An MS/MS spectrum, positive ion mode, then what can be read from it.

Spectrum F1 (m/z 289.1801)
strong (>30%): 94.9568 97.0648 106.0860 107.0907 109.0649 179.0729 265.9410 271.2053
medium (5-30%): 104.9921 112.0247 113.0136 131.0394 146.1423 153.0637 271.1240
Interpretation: Small ions: 109.0649 C7H9O+, 97.0648 C6H9O+. Elutes at 2727 s.

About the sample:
Organism: Homo sapiens
Mass spectrometer: LTQ Orbitrap Velos
Sample: treatment: mock infection; strain: Calu-3; time: 7 h; method: lipidomics LC-MS/MS, positive mode, C18 column, LTQ Orbitrap Velos; extract: MPLEx chloroform/methanol, organic phase (lipids); material: cultured lung cells, lipid extract
Title: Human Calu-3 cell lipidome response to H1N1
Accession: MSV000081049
